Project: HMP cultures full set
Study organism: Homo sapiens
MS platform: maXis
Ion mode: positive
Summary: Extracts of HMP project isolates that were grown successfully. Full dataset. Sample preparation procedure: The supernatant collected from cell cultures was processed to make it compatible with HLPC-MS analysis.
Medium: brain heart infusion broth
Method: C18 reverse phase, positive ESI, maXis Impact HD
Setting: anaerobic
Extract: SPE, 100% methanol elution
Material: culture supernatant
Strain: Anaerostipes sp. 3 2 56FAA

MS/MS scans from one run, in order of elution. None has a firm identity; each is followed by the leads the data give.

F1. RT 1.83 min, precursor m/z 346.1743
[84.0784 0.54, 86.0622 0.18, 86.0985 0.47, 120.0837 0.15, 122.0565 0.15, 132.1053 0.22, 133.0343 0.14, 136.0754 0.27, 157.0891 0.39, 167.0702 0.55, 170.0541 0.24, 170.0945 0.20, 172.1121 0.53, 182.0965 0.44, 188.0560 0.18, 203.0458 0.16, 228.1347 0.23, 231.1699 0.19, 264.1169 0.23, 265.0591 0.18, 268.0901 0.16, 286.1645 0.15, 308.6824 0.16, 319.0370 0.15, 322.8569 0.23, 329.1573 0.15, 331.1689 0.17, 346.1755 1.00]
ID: Tentative composition C18H24N3O4+. This scan alone may not settle the call.

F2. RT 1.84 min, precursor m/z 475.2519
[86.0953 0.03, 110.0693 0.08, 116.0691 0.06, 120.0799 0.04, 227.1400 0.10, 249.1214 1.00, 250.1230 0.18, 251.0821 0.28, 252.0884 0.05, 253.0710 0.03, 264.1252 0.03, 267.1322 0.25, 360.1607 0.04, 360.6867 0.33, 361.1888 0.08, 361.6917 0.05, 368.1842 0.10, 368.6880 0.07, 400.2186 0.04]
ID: The ion is C22H36N4NaO6+. This scan alone may not settle the call. (p = 0.91).
Peak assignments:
  m/z 116.0691 C5H10NO2+
  m/z 400.2186 C20H31N3NaO4+ (C2H5NO2 lost)

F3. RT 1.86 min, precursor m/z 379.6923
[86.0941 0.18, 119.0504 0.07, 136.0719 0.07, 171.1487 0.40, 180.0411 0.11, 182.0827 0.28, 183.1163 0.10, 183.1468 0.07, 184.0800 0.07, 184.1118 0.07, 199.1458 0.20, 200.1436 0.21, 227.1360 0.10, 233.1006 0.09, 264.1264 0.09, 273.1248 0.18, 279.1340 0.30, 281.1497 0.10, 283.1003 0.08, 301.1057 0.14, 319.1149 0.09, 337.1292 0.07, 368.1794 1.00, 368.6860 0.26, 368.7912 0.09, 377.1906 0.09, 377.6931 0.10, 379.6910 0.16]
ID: No confident match or formula.

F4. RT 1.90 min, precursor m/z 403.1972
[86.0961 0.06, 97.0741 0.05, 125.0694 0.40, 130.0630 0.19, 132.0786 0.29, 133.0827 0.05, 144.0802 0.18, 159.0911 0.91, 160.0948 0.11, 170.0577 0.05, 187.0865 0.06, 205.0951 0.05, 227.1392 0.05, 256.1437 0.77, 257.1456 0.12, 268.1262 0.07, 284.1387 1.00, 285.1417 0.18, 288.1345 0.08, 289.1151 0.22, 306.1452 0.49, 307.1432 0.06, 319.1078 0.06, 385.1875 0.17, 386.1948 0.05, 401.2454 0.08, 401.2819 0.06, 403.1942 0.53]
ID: [M+H]+ of C20H26N4O5; a weak lead is CC(O)C(NC(=O)C(Cc1c[nH]c2ccccc12)NC(=O)C1CCCN1)C(=O)O or something close to it. Class: Carboxylic acids and derivatives. (p = 0.66).
Peak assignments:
  m/z 86.0961 C5H12N+
  m/z 125.0694 C6H9N2O+
  m/z 144.0802 C10H10N+
  m/z 159.0911 C10H11N2+
  m/z 187.0865 C11H11N2O+
  m/z 205.0951 C11H13N2O2+
  m/z 227.1392 C11H19N2O3+
  m/z 256.1437 C15H18N3O+
  m/z 268.1262 C12H18N3O4+
  m/z 284.1387 C16H18N3O2+
  m/z 289.1151 C15H17N2O4+
  m/z 307.1432 C19H19N2O2+ (CH8N2O3 lost)
  m/z 385.1875 C20H25N4O4+ (H2O lost)
  m/z 403.1942 C20H27N4O5+ precursor
Ranked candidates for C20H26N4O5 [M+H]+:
  CC(O)C(NC(=O)C(Cc1c[nH]c2ccccc12)NC(=O)C1CCCN1)C(=O)O: 66%
  other: 34%

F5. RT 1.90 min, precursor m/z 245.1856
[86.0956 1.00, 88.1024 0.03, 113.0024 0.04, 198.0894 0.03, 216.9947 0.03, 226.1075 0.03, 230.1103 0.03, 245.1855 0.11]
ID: [M+H]+ of C12H24N2O3; a weak lead is Leucylleucine, CC(C)CC(N)C(=O)NC(CC(C)C)C(=O)O or something close to it. Class: Carboxylic acids and derivatives. This scan alone may not settle the call. (p = 0.67).
Peak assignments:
  m/z 86.0956 C5H12N+
  m/z 245.1855 C12H25N2O3+ precursor
Ranked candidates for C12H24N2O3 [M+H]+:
  Leucylleucine, CC(C)CC(N)C(=O)NC(CC(C)C)C(=O)O: 35%
  H-Leu-Ile-OH, CCC(C)C(NC(=O)C(N)CC(C)C)C(=O)O: 4%
  other: 61%

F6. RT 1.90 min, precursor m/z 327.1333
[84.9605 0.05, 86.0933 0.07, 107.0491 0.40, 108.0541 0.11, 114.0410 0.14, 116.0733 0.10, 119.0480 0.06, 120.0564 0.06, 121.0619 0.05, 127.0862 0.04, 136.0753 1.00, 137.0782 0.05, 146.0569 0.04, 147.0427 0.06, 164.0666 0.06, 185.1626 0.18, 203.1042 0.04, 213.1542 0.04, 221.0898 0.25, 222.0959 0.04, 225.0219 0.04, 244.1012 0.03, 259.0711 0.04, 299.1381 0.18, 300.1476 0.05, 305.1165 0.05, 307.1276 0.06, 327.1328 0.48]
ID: [M+H]+ of C18H18N2O4; probably O=C1NC(Cc2ccc(O)cc2)C(=O)NC1Cc1ccc(O)cc1 or a near isomer. Class: Carboxylic acids and derivatives. (p = 0.76).
Peak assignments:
  m/z 107.0491 C7H7O+
  m/z 119.0480 C8H7O+
  m/z 136.0753 C8H10NO+
  m/z 147.0427 C9H7O2+
  m/z 221.0898 C11H13N2O3+
  m/z 299.1381 C17H19N2O3+ (CO lost)
  m/z 327.1328 C18H19N2O4+ precursor
Ranked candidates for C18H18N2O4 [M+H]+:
  O=C1NC(Cc2ccc(O)cc2)C(=O)NC1Cc1ccc(O)cc1: 76%
  other: 24%

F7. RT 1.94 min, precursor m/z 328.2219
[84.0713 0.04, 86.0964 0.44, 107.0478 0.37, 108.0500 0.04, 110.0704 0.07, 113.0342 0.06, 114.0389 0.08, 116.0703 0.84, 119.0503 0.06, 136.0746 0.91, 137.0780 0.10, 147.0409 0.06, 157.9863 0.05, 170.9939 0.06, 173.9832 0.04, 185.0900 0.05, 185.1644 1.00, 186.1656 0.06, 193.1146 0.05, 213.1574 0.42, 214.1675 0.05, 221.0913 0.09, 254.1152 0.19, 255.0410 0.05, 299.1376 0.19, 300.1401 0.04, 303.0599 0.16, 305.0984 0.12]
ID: [M+H]+ of C16H29N3O4; a weak lead is Ile-Val-Pro, CCC(C)C(N)C(=O)NC(C(=O)N1CCCC1C(=O)O)C(C)C or something close to it. Class: Carboxylic acids and derivatives. (p = 0.51).
Peak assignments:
  m/z 86.0964 C5H12N+
  m/z 107.0478 C7H7O+
  m/z 110.0704 C5H8N3+
  m/z 113.0342 C4H5N2O2+
  m/z 116.0703 C5H10NO2+
  m/z 136.0746 C8H10NO+
  m/z 185.0900 C8H13N2O3+
  m/z 185.1644 C10H21N2O+
  m/z 213.1574 C11H21N2O2+
Ranked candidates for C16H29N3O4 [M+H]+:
  Val-Leu-Pro, CC(C)CC(NC(=O)C(N)C(C)C)C(=O)N1CCCC1C(=O)O: 17%
  Val-Ile-Pro, CCC(C)C(NC(=O)C(N)C(C)C)C(=O)N1CCCC1C(=O)O: 11%
  Ile-Val-Pro, CCC(C)C(N)C(=O)NC(C(=O)N1CCCC1C(=O)O)C(C)C: 9%
  Leu-Val-Pro, CC(C)CC(N)C(=O)NC(C(=O)N1CCCC1C(=O)O)C(C)C: 7%
  other: 56%

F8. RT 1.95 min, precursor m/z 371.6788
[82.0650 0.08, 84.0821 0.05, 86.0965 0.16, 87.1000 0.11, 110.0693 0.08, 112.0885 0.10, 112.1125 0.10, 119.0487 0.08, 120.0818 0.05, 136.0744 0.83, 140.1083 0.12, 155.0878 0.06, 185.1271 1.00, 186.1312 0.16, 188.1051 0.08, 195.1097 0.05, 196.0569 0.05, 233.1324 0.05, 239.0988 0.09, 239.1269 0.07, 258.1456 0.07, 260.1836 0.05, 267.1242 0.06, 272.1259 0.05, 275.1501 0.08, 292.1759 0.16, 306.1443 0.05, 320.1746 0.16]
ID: By mass alone: 112.1125 C7H14N+, 86.0965 C5H12N+, 82.0650 C5H8N+. Commonly read as 86.0965 (leucine or isoleucine immonium), though other structures fit.

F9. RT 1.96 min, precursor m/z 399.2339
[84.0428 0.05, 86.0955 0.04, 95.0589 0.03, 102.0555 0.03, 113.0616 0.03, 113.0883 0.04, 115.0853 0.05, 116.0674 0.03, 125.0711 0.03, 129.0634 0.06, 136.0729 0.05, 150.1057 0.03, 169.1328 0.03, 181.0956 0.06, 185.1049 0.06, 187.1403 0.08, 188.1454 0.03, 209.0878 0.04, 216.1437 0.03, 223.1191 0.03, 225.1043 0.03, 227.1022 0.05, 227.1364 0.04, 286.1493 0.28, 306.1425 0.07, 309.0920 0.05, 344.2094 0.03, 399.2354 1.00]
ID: Likely formula C17H30N6O5 ([M+H]+, ion C17H31N6O5+). This scan alone may not settle the call. (p = 0.75).
Peak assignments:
  m/z 86.0955 C5H12N+
  m/z 95.0589 C5H7N2+
  m/z 102.0555 C4H8NO2+
  m/z 115.0853 C5H11N2O+
  m/z 125.0711 C6H9N2O+
  m/z 169.1328 C9H17N2O+
  m/z 181.0956 C9H13N2O2+
  m/z 185.1049 C12H13N2+
  m/z 209.0878 C5H13N4O5+
  m/z 216.1437 C8H18N5O2+
  m/z 227.1022 C10H15N2O4+
  m/z 286.1493 C11H20N5O4+
  m/z 306.1425 C15H20N3O4+ (C2H11N3O lost)
  m/z 399.2354 C17H31N6O5+ precursor

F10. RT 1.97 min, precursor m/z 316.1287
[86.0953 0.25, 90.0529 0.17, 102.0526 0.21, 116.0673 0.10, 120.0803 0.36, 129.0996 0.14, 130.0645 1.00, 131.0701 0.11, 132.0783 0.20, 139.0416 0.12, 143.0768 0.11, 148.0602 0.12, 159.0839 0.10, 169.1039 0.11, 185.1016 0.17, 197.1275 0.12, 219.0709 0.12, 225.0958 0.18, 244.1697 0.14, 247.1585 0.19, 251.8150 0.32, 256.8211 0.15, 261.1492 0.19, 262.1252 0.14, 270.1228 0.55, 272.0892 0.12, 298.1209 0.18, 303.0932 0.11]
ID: Likely formula C16H17N3O4 ([M+H]+, ion C16H18N3O4+).

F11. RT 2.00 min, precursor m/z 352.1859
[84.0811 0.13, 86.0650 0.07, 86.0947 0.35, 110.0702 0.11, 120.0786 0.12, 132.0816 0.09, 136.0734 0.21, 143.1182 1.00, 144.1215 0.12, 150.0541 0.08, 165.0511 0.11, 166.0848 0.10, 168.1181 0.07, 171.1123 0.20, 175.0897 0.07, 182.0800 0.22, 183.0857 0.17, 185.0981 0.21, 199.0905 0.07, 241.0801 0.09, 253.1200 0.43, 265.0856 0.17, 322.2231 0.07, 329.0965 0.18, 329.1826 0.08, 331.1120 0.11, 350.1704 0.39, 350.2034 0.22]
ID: Tentative composition C17H26N3O5+. (p = 0.61).
Peak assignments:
  m/z 84.0811 C5H10N+
  m/z 110.0702 C5H8N3+
  m/z 143.1182 C7H15N2O+
  m/z 150.0541 C8H8NO2+
  m/z 166.0848 C9H12NO2+
  m/z 171.1123 C8H15N2O2+
  m/z 182.0800 C9H12NO3+
  m/z 241.0801 C10H13N2O5+
  m/z 253.1200 C15H15N3O+•
Ranked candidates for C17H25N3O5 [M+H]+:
  Gly-Leu-Tyr, CC(C)CC(NC(=O)CN)C(=O)NC(Cc1ccc(O)cc1)C(=O)O: 31%
  Gly-Ile-Tyr, CCC(C)C(NC(=O)CN)C(=O)NC(Cc1ccc(O)cc1)C(=O)O: 6%
  Leu-Gly-Tyr, CC(C)CC(N)C(=O)NCC(=O)NC(Cc1ccc(O)cc1)C(=O)O: 5%
  other: 58%

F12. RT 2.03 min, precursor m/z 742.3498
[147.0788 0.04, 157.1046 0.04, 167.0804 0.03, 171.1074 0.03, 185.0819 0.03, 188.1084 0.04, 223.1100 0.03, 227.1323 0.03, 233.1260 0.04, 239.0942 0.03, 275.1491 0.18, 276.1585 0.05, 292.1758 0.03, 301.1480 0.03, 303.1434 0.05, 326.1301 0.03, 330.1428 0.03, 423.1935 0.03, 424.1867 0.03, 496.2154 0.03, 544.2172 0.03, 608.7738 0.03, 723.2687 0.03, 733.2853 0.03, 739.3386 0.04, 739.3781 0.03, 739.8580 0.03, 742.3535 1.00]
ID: Tentative composition C34H48N9O10+. This scan alone may not settle the call. (p = 0.68).
Peak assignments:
  m/z 147.0788 C10H11O+
  m/z 167.0804 C8H11N2O2+
  m/z 185.0819 C10H9N4+
  m/z 223.1100 C16H15O+
  m/z 276.1585 C16H22NO3+
  m/z 742.3535 C34H48N9O10+ precursor
Ranked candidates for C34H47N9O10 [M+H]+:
  NC(N)=NCCCC(N)C(=O)NC(Cc1ccc(O)cc1)C(=O)N1CCCC1C(=O)NC(CO)C(=O)NC(Cc1ccc(O)cc1)C(=O)NCC(=O)O: 10%
  other: 90%

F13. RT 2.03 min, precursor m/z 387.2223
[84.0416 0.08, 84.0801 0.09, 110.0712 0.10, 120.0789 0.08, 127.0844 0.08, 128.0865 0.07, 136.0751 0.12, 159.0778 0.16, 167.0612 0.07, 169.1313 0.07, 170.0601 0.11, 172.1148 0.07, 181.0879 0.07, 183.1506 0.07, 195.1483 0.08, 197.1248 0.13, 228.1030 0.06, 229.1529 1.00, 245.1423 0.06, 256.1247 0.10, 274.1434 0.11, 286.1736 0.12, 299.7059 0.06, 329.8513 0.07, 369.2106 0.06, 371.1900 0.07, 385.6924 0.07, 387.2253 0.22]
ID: Likely formula C17H30N4O6 ([M+H]+, ion C17H31N4O6+). This scan alone may not settle the call. (p = 0.90).
Peak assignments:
  m/z 84.0801 C5H10N+
  m/z 110.0712 C5H8N3+
  m/z 136.0751 C8H10NO+
  m/z 159.0778 C9H9N3+•
  m/z 169.1313 C9H17N2O+
  m/z 170.0601 C11H8NO+
  m/z 195.1483 C11H19N2O+
  m/z 197.1248 C5H17N4O4+
  m/z 229.1529 C11H21N2O3+
  m/z 274.1434 C16H20NO3+
  m/z 286.1736 C13H24N3O4+
  m/z 369.2106 C17H29N4O5+ (H2O lost)
  m/z 371.1900 C16H27N4O6+ (CH4 lost)
  m/z 387.2253 C17H31N4O6+ precursor
Ranked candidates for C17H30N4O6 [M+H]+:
  CCC(C)C(NC(=O)C1CCCN1C(=O)CNC(=O)C(N)C(C)O)C(=O)O (in silico): 8%
  CC(C)CC(NC(=O)C1CCCN1C(=O)CNC(=O)C(N)C(C)O)C(=O)O (in silico): 7%
  other: 85%

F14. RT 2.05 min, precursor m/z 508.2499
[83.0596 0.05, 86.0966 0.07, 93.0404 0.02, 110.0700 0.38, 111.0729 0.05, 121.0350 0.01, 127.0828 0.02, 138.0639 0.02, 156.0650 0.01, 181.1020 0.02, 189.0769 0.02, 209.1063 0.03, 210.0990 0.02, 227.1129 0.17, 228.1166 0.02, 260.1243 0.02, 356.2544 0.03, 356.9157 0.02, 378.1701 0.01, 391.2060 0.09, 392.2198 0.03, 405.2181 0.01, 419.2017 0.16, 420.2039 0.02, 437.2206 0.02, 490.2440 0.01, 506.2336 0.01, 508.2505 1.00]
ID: Likely formula C22H33N7O7 ([M+H]+, ion C22H34N7O7+). Class: Polypeptides. (p = 0.85).
Peak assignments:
  m/z 83.0596 C4H7N2+
  m/z 86.0966 C5H12N+
  m/z 110.0700 C5H8N3+
  m/z 189.0769 C9H9N4O+
  m/z 209.1063 C14H13N2+
  m/z 391.2060 C18H27N6O4+
  m/z 392.2198 C21H26N7O+
  m/z 419.2017 C19H27N6O5+ (C3H7NO2 lost)
  m/z 508.2505 C22H34N7O7+ precursor
Ranked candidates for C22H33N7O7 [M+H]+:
  CC(C)CC(NC(=O)CNC(=O)C1CCC(=O)N1)C(=O)NC(Cc1cnc[nH]1)C(=O)NC(C)C(=O)O (in silico): 12%
  CCC(C)C(NC(=O)CNC(=O)C1CCC(=O)N1)C(=O)NC(Cc1cnc[nH]1)C(=O)NC(C)C(=O)O (in silico): 7%
  other: 81%

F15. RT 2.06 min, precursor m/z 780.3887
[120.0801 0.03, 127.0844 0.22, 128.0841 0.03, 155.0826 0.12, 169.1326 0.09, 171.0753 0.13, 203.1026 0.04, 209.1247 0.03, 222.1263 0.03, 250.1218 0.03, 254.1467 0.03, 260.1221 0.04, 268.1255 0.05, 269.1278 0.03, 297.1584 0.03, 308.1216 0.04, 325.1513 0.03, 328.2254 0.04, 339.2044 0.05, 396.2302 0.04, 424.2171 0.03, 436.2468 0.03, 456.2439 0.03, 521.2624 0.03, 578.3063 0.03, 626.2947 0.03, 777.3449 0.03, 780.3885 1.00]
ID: Likely formula C34H53N9O12 ([M+H]+, ion C34H54N9O12+). Class: Polypeptides. (p = 0.89).
Peak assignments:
  m/z 169.1326 C9H17N2O+
  m/z 171.0753 C7H11N2O3+
  m/z 222.1263 C16H16N+
  m/z 250.1218 C17H16NO+
  m/z 269.1278 C16H17N2O2+
  m/z 297.1584 C18H21N2O2+
  m/z 328.2254 C21H30NO2+
  m/z 780.3885 C34H54N9O12+ precursor

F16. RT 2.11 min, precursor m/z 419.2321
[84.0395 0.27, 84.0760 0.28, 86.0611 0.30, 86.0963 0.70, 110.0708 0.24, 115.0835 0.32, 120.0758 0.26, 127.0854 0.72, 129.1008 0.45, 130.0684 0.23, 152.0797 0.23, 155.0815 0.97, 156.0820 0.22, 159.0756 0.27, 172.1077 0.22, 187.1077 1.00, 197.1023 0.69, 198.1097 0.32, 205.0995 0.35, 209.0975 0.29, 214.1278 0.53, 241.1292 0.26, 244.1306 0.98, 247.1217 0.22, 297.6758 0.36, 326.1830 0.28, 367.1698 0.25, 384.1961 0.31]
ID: By mass alone: 86.0963 C5H12N+. Commonly read as 86.0963 (leucine or isoleucine immonium), though other structures fit.

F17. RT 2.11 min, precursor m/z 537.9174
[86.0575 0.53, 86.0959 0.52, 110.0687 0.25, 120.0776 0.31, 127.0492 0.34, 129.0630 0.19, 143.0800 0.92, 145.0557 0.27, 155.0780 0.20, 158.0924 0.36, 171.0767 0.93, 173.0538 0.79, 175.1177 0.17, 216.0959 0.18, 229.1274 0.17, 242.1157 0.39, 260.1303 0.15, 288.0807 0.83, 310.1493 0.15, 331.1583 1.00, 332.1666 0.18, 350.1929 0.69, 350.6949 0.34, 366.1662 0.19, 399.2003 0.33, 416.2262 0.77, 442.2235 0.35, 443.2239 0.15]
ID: By mass alone: 173.0538 C6H9N2O4+, 86.0959 C5H12N+. Commonly read as 86.0959 (leucine or isoleucine immonium), though other structures fit.

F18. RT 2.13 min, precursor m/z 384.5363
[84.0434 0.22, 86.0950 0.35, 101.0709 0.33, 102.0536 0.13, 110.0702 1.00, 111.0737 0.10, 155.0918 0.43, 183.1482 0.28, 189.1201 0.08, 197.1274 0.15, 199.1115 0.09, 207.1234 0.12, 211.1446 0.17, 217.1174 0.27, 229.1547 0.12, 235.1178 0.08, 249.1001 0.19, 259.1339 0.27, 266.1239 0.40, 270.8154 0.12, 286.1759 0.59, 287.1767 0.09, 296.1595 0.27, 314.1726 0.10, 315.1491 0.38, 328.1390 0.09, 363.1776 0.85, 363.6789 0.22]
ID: By mass alone: 102.0536 C4H8NO2+, 101.0709 C4H9N2O+, 86.0950 C5H12N+, 84.0434 C4H6NO+. Commonly read as 86.0950 (leucine or isoleucine immonium), 84.0434 (glutamate or glutamine fragment), though other structures fit.

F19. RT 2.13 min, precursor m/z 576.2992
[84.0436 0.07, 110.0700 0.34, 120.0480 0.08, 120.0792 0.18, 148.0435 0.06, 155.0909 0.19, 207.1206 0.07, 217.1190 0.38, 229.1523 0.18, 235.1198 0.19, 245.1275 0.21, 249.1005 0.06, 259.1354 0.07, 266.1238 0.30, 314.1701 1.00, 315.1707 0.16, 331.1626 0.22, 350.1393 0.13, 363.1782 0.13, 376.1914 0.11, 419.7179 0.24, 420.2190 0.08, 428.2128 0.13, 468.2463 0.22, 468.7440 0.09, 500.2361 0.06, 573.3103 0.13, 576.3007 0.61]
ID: Tentative composition C28H42N5O8+. This scan alone may not settle the call. (p = 0.57).
Peak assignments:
  m/z 84.0436 C4H6NO+
  m/z 110.0700 C5H8N3+
  m/z 155.0909 C6H11N4O+
  m/z 207.1206 C9H19O5+
  m/z 217.1190 C12H15N3O+•
  m/z 229.1523 C11H21N2O3+
  m/z 235.1198 C13H17NO3+•
  m/z 245.1275 C14H17N2O2+
  m/z 249.1005 C16H13N2O+
  m/z 314.1701 C14H24N3O5+
  m/z 331.1626 C18H23N2O4+
  m/z 350.1393 C12H22N4O8+•
  m/z 363.1782 C20H27O6+
  m/z 376.1914 C15H28N4O7+•
  m/z 500.2361 C26H34N3O7+ (C2H8N2O lost)
  m/z 576.3007 C28H42N5O8+ precursor
